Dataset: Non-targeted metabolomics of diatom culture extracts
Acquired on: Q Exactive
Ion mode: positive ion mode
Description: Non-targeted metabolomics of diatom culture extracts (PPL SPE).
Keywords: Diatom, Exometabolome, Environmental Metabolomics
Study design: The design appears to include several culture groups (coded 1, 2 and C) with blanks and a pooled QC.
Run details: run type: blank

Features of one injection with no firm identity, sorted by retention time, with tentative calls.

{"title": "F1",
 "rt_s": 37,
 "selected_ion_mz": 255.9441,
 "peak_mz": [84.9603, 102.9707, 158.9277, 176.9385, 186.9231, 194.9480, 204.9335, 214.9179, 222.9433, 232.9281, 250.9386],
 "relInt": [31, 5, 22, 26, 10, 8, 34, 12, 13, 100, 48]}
Likely inorganic or metal-containing ion.

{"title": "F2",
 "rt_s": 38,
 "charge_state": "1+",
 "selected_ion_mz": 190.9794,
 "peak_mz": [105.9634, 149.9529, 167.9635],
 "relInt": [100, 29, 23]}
Likely inorganic or metal-containing ion.

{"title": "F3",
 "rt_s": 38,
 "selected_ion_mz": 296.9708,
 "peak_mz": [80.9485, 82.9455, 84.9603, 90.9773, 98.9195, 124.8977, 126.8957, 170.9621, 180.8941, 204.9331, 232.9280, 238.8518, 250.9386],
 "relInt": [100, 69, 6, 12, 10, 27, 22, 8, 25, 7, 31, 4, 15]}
Likely inorganic or metal-containing ion.

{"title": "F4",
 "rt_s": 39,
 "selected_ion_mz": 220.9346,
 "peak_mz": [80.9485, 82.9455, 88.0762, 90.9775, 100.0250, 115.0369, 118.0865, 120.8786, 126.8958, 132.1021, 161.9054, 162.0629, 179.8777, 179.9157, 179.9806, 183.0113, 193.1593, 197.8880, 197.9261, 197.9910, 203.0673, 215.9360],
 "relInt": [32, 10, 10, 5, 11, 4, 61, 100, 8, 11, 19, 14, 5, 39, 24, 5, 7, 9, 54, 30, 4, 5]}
No confident formula. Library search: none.

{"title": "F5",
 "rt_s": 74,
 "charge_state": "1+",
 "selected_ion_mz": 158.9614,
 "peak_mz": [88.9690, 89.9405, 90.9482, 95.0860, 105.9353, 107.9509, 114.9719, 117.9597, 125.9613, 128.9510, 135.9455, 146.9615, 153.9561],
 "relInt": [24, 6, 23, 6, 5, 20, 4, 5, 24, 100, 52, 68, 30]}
Likely inorganic or metal-containing ion.

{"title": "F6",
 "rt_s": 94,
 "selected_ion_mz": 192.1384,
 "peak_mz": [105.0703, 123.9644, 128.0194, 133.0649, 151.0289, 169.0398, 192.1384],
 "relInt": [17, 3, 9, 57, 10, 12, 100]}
Best ion formula, uncertain: C12H18NO+. A better scan would help confirm this.
Annotated peaks: m/z 105.0703 C8H9+; m/z 133.0649 C9H9O+; m/z 192.1384 C12H18NO+ (precursor)

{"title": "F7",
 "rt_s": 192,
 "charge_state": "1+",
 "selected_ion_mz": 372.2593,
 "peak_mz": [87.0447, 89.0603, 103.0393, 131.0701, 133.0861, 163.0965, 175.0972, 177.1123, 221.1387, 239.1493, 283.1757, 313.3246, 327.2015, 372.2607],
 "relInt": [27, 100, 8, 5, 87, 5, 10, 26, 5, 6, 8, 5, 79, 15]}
Likely formula C16H34O8 ([M+NH4]+, ion C16H38NO8+). Likely class: Organooxygen compounds.
Ranked candidates for C16H34O8 [M+NH4]+: 0.30 CCOCCOCCOCCOCCOCCOCCOCCO; 0.05 CCC(O)COCCOCCOCCOCCOCCOCCO; 0.65 not listed
Annotated peaks: m/z 87.0447 C4H7O2+; m/z 89.0603 C4H9O2+; m/z 103.0393 C4H7O3+; m/z 131.0701 C6H11O3+; m/z 133.0861 C6H13O3+; m/z 163.0965 C7H15O4+; m/z 175.0972 C8H15O4+; m/z 177.1123 C8H17O4+; m/z 239.1493 C10H23O6+; m/z 283.1757 C12H27O7+; m/z 327.2015 C14H31O8+; m/z 372.2607 C16H38NO8+ (precursor)

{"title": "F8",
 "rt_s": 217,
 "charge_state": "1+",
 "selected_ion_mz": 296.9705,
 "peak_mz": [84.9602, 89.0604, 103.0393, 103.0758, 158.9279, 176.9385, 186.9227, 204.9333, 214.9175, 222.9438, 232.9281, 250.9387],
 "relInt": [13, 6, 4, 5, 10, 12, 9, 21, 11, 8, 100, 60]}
Likely inorganic or metal-containing ion.

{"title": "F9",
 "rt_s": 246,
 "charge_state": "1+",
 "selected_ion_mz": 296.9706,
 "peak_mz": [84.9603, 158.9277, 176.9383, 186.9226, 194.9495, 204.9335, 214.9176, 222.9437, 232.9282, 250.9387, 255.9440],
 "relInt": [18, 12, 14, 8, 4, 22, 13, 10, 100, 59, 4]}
Likely inorganic or metal-containing ion.

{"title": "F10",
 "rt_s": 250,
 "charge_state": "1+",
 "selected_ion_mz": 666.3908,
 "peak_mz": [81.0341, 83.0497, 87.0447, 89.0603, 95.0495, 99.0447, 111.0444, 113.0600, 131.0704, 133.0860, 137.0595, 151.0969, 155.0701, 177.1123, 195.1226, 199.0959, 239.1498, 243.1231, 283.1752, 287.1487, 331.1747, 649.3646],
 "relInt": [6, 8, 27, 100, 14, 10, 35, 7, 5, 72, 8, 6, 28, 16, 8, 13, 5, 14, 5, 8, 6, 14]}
Low-mass fragments fit 151.0969 C6H15O4+, 133.0860 C6H13O3+, 113.0600 C6H9O2+, 111.0444 C6H7O2+, 99.0447 C5H7O2+, 95.0495 C6H7O+, 89.0603 C4H9O2+, 87.0447 C4H7O2+, 83.0497 C5H7O+, 81.0341 C5H5O+. No confident formula. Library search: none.

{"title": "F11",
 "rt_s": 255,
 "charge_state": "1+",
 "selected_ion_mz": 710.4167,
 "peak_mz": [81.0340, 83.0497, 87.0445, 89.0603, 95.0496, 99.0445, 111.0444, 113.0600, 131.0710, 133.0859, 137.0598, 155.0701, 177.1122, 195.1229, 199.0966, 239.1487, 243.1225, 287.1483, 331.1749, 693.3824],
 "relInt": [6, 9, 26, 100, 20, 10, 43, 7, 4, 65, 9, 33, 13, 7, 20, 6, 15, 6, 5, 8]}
Low-mass fragments fit 133.0859 C6H13O3+, 113.0600 C6H9O2+, 111.0444 C6H7O2+, 99.0445 C5H7O2+, 95.0496 C6H7O+, 89.0603 C4H9O2+, 87.0445 C4H7O2+, 83.0497 C5H7O+, 81.0340 C5H5O+. No confident formula. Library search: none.

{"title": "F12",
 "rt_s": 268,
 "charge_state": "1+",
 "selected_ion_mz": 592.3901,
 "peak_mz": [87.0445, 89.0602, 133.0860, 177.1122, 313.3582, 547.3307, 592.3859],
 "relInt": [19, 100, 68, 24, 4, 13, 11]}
Likely formula C26H54O13 ([M+NH4]+, ion C26H58NO13+). Likely class: Organooxygen compounds.
Ranked candidates for C26H54O13 [M+NH4]+: 0.43 CCOCCOCCOCCOCCOCCOCCOCCOCCOCCOCCOCCOCCO; 0.05 OCCOCCOCCOCCOCCOCCCCOCCOCCOCCOCCOCCOCCO; 0.52 not listed
Annotated peaks: m/z 87.0445 C4H7O2+; m/z 89.0602 C4H9O2+; m/z 133.0860 C6H13O3+; m/z 177.1122 C8H17O4+; m/z 592.3859 C26H58NO13+ (precursor)

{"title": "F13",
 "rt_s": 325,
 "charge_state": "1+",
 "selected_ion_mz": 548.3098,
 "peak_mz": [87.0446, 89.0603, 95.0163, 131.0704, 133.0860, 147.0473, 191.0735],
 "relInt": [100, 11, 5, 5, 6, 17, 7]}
Low-mass fragments fit 133.0860 C6H13O3+, 89.0603 C4H9O2+, 87.0446 C4H7O2+. No confident formula. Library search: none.

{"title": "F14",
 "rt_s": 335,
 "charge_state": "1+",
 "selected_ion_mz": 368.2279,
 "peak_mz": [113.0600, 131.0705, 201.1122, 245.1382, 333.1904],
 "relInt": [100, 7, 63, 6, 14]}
Low-mass fragments fit 131.0705 C6H11O3+, 113.0600 C6H9O2+. No confident formula. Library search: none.

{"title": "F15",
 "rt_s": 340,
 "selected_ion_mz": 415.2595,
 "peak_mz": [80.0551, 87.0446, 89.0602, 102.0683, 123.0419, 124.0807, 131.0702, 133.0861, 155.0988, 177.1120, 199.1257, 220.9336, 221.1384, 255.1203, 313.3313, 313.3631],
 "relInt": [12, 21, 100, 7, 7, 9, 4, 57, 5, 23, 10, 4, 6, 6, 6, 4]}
Low-mass fragments fit 133.0861 C6H13O3+, 89.0602 C4H9O2+, 87.0446 C4H7O2+. No confident formula. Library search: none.
